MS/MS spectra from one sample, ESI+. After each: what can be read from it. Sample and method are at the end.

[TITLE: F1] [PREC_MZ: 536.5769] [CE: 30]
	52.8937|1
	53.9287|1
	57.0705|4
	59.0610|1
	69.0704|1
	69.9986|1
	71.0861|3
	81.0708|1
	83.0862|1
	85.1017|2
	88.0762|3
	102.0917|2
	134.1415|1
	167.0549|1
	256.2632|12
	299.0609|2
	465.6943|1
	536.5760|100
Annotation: Ion C36H74NO+, likely [M+H]+ of C36H73NO; structure open.

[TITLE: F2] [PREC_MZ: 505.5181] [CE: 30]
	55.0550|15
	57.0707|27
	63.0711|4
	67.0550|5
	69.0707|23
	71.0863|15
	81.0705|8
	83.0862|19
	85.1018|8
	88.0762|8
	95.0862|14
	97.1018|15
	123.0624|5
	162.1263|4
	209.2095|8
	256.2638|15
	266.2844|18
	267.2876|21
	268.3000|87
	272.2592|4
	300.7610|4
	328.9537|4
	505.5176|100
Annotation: Ion C34H66NO+, likely [M+H]+ of C34H65NO; structure open. What was isolated is the M+1 isotope of that ion.

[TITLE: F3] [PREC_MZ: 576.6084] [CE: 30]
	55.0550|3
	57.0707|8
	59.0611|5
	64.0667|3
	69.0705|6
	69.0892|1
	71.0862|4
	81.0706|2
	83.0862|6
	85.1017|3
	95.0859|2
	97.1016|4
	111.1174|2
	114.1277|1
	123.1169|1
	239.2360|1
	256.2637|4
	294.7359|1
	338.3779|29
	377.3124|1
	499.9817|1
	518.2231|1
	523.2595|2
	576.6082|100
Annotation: Ion C39H78NO+, likely [M+H]+ of C39H77NO; structure open.
Fragment ions: 55.0550 = C4H7+; 57.0707 = C4H9+; 69.0705 = C5H9+; 71.0862 = C5H11+; 81.0706 = C6H9+; 83.0862 = C6H11+; 85.1017 = C6H13+; 95.0859 = C7H11+; 97.1016 = C7H13+; 111.1174 = C8H15+; 114.1277 = C7H16N+; 123.1169 = C9H15+; 256.2637 = C16H34NO+; 576.6082 = C39H78NO+ precursor
Possible structures for C39H77NO [M+H]+ (probability): 0.21 CCCCCCCCC=CCCCCCCCCCCCCCNC(=O)CCCCCCCCCCCCCCC (in silico); 0.79 none of these

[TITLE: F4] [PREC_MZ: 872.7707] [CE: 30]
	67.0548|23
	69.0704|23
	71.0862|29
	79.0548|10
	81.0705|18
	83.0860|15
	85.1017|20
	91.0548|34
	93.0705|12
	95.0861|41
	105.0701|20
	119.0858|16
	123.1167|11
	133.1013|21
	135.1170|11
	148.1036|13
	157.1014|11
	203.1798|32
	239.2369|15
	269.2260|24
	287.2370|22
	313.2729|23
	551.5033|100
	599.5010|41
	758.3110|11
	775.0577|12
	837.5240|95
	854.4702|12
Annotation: Composition C55H102NO6+; not identified further. Class: Glycerolipids.
Fragment ions: 67.0548 = C5H7+; 69.0704 = C5H9+; 71.0862 = C5H11+; 79.0548 = C6H7+; 81.0705 = C6H9+; 83.0860 = C6H11+; 85.1017 = C6H13+; 91.0548 = C7H7+; 93.0705 = C7H9+; 95.0861 = C7H11+; 105.0701 = C8H9+; 119.0858 = C9H11+; 123.1167 = C9H15+; 133.1013 = C10H13+; 135.1170 = C10H15+; 157.1014 = C12H13+; 203.1798 = C15H23+; 239.2369 = C16H31O+; 287.2370 = C20H31O+

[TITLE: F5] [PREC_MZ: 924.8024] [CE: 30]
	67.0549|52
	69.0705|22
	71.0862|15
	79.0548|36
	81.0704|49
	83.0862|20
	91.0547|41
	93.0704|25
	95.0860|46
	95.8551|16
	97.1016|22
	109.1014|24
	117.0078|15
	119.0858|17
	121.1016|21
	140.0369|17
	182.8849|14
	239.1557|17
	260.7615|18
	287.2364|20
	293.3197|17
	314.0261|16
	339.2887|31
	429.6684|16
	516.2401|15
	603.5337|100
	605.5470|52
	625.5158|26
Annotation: Composition C59H106NO6+; not identified further.

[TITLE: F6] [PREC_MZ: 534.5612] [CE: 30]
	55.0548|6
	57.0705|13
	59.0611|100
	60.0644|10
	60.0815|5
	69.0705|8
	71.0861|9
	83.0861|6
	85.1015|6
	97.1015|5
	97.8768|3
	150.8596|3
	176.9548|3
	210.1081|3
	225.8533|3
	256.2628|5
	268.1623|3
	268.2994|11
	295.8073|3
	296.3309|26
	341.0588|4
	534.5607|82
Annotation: Composition C36H72NO+; not identified further. This scan alone may not settle the call.

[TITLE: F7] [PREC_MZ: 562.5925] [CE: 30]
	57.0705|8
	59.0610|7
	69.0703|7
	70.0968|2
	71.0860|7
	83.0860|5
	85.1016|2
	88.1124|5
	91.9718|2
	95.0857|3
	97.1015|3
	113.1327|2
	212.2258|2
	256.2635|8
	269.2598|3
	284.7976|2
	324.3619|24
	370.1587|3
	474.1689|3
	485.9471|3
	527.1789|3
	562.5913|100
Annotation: Composition C38H76NO+; not identified further.
Fragment ions: 57.0705 = C4H9+; 69.0703 = C5H9+; 71.0860 = C5H11+; 83.0860 = C6H11+; 85.1016 = C6H13+; 88.1124 = C5H14N+; 95.0857 = C7H11+; 97.1015 = C7H13+; 113.1327 = C8H17+; 256.2635 = C16H34NO+; 562.5913 = C38H76NO+ precursor

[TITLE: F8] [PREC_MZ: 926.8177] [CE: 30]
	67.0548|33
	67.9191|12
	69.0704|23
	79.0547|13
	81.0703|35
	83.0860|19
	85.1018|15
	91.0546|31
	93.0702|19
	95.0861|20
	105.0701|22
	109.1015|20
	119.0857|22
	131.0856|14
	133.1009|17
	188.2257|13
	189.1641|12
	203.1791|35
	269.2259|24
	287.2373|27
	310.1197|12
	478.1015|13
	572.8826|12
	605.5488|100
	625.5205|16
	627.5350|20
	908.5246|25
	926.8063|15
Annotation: Composition C59H108NO6+; not identified further. Class: Glycerolipids.
Fragment ions: 67.0548 = C5H7+; 69.0704 = C5H9+; 79.0547 = C6H7+; 81.0703 = C6H9+; 83.0860 = C6H11+; 85.1018 = C6H13+; 91.0546 = C7H7+; 93.0702 = C7H9+; 95.0861 = C7H11+; 105.0701 = C8H9+; 109.1015 = C8H13+; 119.0857 = C9H11+; 131.0856 = C10H11+; 133.1009 = C10H13+; 189.1641 = C14H21+; 287.2373 = C20H31O+; 625.5205 = C41H69O4+
